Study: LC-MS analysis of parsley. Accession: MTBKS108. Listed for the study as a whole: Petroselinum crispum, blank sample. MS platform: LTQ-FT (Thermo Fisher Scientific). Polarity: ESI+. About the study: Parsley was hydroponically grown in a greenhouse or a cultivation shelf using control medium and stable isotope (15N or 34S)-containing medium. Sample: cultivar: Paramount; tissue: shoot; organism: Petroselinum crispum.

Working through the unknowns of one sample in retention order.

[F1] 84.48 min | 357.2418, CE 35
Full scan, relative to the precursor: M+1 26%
dominant	340.241 [C23H32O2+•]
intermediate	150.984; 152.049; 258.252
minor	110.119; 169.145; 186.993; 191.097; 192.035; 210.118; 217.053; 230.215; 256.140; 257.166; 272.325; 276.154; 284.195; 288.300; 322.261; 326.885; 330.057; 341.232
Interpretation: Tentative composition C23H33O3+. (p = 0.66)

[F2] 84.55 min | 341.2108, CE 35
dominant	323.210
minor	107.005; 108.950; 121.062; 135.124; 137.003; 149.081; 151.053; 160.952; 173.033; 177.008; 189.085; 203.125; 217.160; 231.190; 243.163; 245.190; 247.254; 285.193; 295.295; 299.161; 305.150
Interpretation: Tentative composition C22H29O3+. This scan alone may not settle the call. Much of the strong signal is not assigned to this ion. The spectrum may be mixed.

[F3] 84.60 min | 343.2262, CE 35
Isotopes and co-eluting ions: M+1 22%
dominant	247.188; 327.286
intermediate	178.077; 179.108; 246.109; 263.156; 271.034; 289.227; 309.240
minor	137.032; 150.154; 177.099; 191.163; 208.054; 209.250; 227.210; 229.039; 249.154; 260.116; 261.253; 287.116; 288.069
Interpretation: Tentative composition C22H31O3+. This scan alone may not settle the call. Much of the strong signal is not assigned to this ion.

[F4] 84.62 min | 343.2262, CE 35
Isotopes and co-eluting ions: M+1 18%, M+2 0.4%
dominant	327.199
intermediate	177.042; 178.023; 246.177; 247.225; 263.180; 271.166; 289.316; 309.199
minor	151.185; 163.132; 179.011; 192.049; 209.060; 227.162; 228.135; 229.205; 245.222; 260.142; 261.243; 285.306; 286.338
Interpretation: Tentative composition C22H31O3+. This scan alone may not settle the call. Much of the strong signal is not assigned to this ion.

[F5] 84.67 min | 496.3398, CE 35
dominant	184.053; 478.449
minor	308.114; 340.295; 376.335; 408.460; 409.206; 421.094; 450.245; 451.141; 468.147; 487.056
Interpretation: Tentative composition C24H51NO7P+. This scan alone may not settle the call. (p = 0.79)

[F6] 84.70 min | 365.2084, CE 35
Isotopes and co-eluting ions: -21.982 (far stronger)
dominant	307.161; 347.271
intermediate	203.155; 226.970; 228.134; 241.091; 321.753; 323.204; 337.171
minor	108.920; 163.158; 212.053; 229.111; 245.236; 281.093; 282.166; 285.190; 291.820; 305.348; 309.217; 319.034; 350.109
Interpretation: Tentative composition C22H30NaO3+. Another ion of the same compound would help confirm this. Much of the strong signal is not assigned to this ion.

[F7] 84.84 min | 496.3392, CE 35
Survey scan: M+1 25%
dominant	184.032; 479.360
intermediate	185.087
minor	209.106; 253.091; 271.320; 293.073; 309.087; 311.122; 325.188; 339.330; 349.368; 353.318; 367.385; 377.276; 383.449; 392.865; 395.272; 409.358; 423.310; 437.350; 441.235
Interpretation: Tentative composition C24H51NO7P+. Much of the strong signal is not assigned to this ion.

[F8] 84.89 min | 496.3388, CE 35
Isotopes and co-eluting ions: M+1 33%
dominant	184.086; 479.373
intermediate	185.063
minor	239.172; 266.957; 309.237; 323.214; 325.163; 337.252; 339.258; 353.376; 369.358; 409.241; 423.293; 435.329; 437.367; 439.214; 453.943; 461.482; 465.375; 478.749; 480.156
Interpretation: Tentative composition C24H51NO7P+. This scan alone may not settle the call. (p = 0.79)

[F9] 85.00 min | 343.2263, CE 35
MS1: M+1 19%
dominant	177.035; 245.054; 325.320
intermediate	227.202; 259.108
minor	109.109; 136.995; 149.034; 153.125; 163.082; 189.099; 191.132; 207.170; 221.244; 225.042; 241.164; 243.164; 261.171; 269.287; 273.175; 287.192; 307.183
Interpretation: Tentative composition C22H31O3+. This scan alone may not settle the call. Much of the strong signal is not assigned to this ion.

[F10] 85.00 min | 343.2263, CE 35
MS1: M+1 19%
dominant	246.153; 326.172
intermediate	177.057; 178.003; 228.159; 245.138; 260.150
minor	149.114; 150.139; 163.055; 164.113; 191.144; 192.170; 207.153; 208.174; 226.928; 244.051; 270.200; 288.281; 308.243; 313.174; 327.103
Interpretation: Tentative composition C22H31O3+. This scan alone may not settle the call. Much of the strong signal is not assigned to this ion.

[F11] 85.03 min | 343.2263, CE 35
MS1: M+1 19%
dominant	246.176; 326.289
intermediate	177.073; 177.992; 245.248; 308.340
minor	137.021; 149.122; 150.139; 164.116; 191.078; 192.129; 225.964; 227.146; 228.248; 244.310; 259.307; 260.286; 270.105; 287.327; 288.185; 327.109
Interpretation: Tentative composition C22H31O3+. This scan alone may not settle the call. Much of the strong signal is not assigned to this ion.

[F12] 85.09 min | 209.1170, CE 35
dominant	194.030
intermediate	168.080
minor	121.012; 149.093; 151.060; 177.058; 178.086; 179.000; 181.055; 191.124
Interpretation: Tentative composition C12H17O3+. The call may need more than this one scan. Much of the strong signal is not assigned to this ion.

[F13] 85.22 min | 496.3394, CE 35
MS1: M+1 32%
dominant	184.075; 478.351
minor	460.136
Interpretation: Tentative composition C24H51NO7P+. This scan alone may not settle the call.

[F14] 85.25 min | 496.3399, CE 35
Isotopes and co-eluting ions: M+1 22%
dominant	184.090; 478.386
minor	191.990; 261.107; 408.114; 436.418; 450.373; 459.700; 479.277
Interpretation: Tentative composition C24H51NO7P+. This scan alone may not settle the call.

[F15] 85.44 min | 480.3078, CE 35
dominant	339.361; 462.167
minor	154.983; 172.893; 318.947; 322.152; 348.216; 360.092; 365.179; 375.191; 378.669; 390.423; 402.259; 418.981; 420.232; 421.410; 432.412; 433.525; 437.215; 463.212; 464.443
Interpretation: Tentative composition C23H47NO7P+. This scan alone may not settle the call. Much of the strong signal is not assigned to this ion. The spectrum may be mixed.

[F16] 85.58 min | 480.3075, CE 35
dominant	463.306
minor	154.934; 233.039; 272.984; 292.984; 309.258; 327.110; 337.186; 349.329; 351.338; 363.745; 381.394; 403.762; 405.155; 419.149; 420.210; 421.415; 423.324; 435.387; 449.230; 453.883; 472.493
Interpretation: C23H47NO7P+; most likely C23H46NO7P as [M+H]+. No structure assigned. Class: Glycerophospholipids. This scan alone may not settle the call. (p = 0.78) The spectrum may be mixed.

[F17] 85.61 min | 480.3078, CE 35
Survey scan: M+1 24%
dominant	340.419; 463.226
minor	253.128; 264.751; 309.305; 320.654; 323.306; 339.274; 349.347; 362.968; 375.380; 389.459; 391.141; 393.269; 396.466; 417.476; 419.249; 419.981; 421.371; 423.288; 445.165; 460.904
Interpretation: Tentative composition C23H47NO7P+. This scan alone may not settle the call. Much of the strong signal is not assigned to this ion.

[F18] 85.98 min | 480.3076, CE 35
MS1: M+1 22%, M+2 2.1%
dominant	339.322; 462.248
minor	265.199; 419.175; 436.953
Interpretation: Tentative composition C23H47NO7P+. This scan alone may not settle the call. Much of the strong signal is not assigned to this ion.

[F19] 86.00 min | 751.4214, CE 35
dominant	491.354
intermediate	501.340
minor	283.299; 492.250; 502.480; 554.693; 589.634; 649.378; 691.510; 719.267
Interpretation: Formula candidates: C47H59O8+ (73% of fragment height). The spectrum may be mixed.

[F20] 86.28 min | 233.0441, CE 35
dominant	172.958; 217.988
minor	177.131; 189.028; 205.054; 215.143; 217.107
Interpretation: Reads as inorganic or metal-containing ion. (p = 0.80)

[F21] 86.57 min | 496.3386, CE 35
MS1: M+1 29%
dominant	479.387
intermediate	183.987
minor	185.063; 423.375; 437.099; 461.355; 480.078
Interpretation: Tentative composition C24H51NO7P+. Much of the strong signal is not assigned to this ion.

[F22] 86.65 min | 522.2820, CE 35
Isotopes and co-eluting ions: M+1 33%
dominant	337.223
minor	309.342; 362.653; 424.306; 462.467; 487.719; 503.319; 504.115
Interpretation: Formula candidates: C24H45NO9P+ (50% of fragment height). If right, neutral C24H44NO9P, [M+H]+.
